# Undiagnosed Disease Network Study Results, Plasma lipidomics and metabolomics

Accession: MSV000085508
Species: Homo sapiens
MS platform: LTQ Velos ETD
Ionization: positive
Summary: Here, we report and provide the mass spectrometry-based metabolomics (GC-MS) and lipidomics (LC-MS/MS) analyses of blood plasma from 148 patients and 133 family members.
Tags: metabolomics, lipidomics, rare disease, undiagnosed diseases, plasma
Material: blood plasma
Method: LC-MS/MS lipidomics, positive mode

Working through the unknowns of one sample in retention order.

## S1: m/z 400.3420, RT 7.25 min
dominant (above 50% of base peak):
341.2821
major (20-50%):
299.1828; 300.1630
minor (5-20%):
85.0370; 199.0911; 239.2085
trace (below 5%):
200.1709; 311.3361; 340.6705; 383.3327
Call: Ion formula C23H46NO4+; adduct and structure open. A better scan would help confirm this. Much of the strong signal is not assigned to this ion.

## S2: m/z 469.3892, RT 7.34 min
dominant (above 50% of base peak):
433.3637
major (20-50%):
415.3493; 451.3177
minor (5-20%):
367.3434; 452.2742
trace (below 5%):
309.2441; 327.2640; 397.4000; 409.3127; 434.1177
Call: Ion formula probably C28H53O5+. A better scan would help confirm this.

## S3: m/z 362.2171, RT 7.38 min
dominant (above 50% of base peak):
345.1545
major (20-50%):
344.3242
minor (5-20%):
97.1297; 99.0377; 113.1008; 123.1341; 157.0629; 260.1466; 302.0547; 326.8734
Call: Ion formula C17H32NO7+; adduct and structure open. A better scan would help confirm this. Much of the strong signal is not assigned to this ion.

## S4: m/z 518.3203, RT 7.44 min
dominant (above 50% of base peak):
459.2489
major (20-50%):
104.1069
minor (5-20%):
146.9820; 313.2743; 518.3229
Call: Probably LPC 16:0, C24H50NO7P, as [M+Na]+.
Assigned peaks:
m/z 518.3229 precursor
m/z 459.2489 C21H41NaO7P+ (C3H9N lost)
m/z 313.2743 C19H37O3+
m/z 146.9820 C2H5NaO4P+
m/z 104.1069 C5H14NO+

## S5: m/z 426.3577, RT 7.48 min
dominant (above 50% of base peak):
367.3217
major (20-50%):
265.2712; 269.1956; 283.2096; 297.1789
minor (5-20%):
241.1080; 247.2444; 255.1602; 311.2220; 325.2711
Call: Ion formula probably C25H48NO4+.
Assigned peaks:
m/z 367.3217 C23H43O3+ (C2H5NO lost)
m/z 311.2220 C18H31O4+
m/z 255.1602 C14H23O4+

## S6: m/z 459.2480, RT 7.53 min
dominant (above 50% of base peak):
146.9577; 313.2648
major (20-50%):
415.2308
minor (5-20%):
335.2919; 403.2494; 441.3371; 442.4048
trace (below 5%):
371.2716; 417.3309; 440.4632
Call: Tentatively the lipid LPA 18:1 (C21H41O7P, [M+Na]+).

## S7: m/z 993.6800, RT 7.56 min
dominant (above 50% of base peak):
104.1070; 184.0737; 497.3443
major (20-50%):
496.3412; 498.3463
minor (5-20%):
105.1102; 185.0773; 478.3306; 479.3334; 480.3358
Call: Ion formula probably C48H101N2O14P2+. The selected precursor is its M+2 isotope peak.

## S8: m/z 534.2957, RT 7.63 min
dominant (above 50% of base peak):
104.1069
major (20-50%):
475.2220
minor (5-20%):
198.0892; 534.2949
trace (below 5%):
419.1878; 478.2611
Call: Tentatively the lipid LPC 16:0 (C24H50NO7P, [M+K]+).
Assigned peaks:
m/z 534.2949 precursor
m/z 475.2220 C21H41KO7P+ (C3H9N lost)
m/z 104.1069 C5H14NO+

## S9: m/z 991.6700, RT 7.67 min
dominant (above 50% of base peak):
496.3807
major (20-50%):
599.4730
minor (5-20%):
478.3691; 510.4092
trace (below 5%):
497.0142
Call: Ion formula C48H101N2O14P2+; adduct and structure open. A better scan would help confirm this.
Assigned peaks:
m/z 478.3691 C32H48NO2+

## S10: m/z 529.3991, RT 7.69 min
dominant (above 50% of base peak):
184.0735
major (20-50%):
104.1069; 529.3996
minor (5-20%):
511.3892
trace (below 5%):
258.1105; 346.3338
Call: Precursor loses H2O to 511.3892. Formula candidates: C32H53N2O4+ (89% of fragment height); C25H58N2O7P+ (100% of fragment height). Top candidate: [M+H]+ of C32H52N2O4. Under C32H53N2O4+: main product ions: 511.3892 C32H51N2O3+, 104.1069 C5H14NO+. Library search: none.

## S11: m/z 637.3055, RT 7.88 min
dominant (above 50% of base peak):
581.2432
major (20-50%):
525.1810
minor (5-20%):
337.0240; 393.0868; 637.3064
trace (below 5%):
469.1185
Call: Ion formula probably C33H51O8P2+. This ion alone may not settle the call.
Assigned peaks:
m/z 637.3064 precursor
m/z 581.2432 C29H43O8P2+ (C4H8 lost)
m/z 525.1810 C25H35O8P2+
m/z 469.1185 C21H27O8P2+
m/z 393.0868 C15H23O8P2+
m/z 337.0240 C11H15O8P2+

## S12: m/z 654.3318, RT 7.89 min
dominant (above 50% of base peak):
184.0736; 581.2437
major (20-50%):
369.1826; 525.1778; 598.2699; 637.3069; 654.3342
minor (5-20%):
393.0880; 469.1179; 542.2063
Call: Ion formula probably C33H54NO8P2+. A better scan would help confirm this.
Assigned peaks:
m/z 654.3342 precursor
m/z 637.3069 C33H51O8P2+ (NH3 lost)
m/z 598.2699 C29H46NO8P2+ (C4H8 lost)
m/z 581.2437 C29H43O8P2+ (C4H11N lost)
m/z 542.2063 C25H38NO8P2+
m/z 469.1179 C21H27O8P2+
m/z 393.0880 C15H23O8P2+
m/z 369.1826 C19H30O5P+
m/z 184.0736 C5H15NO4P+

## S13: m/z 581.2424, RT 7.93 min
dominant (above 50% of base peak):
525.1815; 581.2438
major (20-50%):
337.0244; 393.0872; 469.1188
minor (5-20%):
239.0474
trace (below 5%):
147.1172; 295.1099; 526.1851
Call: Precursor loses C4H8 to 525.1815. By mass alone: 147.1172 C11H15+. No confident formula. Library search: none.

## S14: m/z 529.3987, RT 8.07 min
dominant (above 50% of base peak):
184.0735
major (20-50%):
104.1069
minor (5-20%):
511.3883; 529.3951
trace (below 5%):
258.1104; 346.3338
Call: Formula candidates: C32H53N2O4+ (89% of fragment height); C25H58N2O7P+ (100% of fragment height). Top candidate: [M+H]+ of C32H52N2O4. Under C32H53N2O4+: assigned ions: 511.3883 C32H51N2O3+, 104.1069 C5H14NO+. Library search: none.

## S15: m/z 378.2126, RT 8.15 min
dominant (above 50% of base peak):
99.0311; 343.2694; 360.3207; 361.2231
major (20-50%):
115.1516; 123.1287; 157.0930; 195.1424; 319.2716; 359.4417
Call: Ion formula probably C17H32NO8+. A better scan would help confirm this. Much of the strong signal is not assigned to this ion.

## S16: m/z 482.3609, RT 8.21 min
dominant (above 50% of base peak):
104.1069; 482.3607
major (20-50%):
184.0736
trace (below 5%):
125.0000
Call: Probably LPC O-16:0, C24H52NO6P, as [M+H]+.
Assigned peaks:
m/z 482.3607 precursor
m/z 184.0736 C5H15NO4P+
m/z 125.0000 C2H6O4P+
m/z 104.1069 C5H14NO+

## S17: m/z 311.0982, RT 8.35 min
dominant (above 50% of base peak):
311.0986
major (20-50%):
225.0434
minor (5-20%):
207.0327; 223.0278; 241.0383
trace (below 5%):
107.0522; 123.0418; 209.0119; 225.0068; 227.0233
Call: Likely siloxane background ion.

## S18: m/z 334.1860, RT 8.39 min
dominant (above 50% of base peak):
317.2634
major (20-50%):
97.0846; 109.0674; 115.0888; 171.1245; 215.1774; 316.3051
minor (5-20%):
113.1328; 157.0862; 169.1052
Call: By mass alone: 157.0862 C8H13O3+, 113.1328 C8H17+. No confident formula. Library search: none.

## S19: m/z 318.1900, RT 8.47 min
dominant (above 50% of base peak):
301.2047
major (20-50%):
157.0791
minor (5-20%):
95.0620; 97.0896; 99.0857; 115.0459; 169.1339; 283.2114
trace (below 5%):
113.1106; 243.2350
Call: Ion formula probably C15H28NO6+. A better scan would help confirm this. Much of the strong signal is not assigned to this ion.

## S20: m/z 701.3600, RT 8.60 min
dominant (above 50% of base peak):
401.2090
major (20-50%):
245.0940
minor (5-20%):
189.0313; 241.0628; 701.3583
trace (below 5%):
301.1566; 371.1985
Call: Ion formula probably C35H59O10P2+.
Assigned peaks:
m/z 701.3583 precursor
m/z 401.2090 C20H34O6P+
m/z 245.0940 C11H18O4P+
m/z 241.0628 C11H14O4P+
m/z 189.0313 C7H10O4P+

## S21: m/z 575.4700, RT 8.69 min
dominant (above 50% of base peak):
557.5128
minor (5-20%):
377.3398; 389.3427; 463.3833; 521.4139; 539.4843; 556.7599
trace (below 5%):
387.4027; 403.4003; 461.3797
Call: Ion formula C36H63O5+; adduct and structure open. A better scan would help confirm this. Much of the strong signal is not assigned to this ion.

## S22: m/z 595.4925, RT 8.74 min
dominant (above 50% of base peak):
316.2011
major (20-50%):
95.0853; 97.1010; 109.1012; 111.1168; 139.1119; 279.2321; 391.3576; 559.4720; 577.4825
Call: Ion formula probably C36H67O6+. This ion alone may not settle the call.
Assigned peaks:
m/z 577.4825 C36H65O5+ (H2O lost)
m/z 559.4720 C36H63O4+ (2 H2O lost)
m/z 391.3576 C26H47O2+
m/z 279.2321 C18H31O2+
m/z 139.1119 C9H15O+
m/z 111.1168 C8H15+
m/z 109.1012 C8H13+
m/z 97.1010 C7H13+
m/z 95.0853 C7H11+

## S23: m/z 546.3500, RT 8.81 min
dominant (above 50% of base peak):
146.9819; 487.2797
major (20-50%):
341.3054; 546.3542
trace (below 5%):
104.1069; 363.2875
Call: Probably LPC 18:0, C26H54NO7P, as [M+Na]+.
Assigned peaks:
m/z 546.3542 precursor
m/z 487.2797 C23H45NaO7P+ (C3H9N lost)
m/z 341.3054 C21H41O3+
m/z 146.9819 C2H5NaO4P+

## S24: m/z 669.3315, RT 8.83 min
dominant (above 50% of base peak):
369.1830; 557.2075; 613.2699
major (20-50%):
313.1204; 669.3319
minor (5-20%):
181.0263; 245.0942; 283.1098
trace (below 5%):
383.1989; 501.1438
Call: Precursor loses C4H8 to 613.2699. Formula candidates: C41H46N2NaO5+ (100% of fragment height). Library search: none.

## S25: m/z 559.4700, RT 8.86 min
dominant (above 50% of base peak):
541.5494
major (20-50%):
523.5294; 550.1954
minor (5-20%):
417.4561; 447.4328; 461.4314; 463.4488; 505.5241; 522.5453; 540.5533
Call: Ion formula probably C36H63O4+. A better scan would help confirm this. Much of the strong signal is not assigned to this ion.

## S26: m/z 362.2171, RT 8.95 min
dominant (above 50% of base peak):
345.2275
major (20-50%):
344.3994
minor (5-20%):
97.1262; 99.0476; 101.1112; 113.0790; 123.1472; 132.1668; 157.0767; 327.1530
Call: Ion formula C17H32NO7+; adduct and structure open. A better scan would help confirm this. Much of the strong signal is not assigned to this ion.

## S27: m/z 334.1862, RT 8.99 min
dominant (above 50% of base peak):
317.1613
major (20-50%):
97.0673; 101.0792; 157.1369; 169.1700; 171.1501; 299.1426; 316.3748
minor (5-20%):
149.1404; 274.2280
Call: By mass alone: 171.1501 C9H19N2O+, 169.1700 C10H21N2+, 149.1404 C5H17N4O+. No confident formula. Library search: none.

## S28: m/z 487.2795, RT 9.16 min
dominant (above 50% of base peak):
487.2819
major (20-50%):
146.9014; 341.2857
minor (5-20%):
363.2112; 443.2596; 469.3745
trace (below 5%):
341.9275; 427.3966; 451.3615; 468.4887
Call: Ion formula probably C23H45NaO7P+. A better scan would help confirm this.

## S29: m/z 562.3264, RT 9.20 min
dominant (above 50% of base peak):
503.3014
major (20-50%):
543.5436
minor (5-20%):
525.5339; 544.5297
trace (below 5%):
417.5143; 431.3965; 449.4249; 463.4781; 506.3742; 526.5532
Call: Ion formula C26H54KNO7P+; adduct and structure open. A better scan would help confirm this. Much of the strong signal is not assigned to this ion.

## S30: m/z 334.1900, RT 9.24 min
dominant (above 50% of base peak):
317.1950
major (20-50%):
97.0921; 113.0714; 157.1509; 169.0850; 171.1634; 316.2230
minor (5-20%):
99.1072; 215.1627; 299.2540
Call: By mass alone: 113.0714 C5H9N2O+. No confident formula. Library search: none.

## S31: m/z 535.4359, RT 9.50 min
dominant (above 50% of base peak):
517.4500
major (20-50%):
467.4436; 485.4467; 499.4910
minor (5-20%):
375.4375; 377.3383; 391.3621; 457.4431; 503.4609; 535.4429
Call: Ion formula probably C33H59O5+. A better scan would help confirm this. Much of the strong signal is not assigned to this ion.

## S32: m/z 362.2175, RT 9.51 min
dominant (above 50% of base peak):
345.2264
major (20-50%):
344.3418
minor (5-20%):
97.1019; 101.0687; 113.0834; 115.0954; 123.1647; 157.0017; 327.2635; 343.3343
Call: Ion formula C17H32NO7+; adduct and structure open. A better scan would help confirm this. Much of the strong signal is not assigned to this ion.

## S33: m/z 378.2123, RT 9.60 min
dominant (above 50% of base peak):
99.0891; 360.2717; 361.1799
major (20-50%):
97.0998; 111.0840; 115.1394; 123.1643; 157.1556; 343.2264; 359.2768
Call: Ion formula probably C17H32NO8+. A better scan would help confirm this. Much of the strong signal is not assigned to this ion.

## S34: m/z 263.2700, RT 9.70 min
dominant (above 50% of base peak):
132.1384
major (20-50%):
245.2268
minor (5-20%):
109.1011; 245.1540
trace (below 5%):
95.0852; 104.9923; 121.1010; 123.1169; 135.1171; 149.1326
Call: Ion formula probably C14H35N2O2+.
Assigned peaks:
m/z 132.1384 C7H18NO+
m/z 123.1169 C9H15+
m/z 109.1011 C8H13+
m/z 95.0852 C7H11+
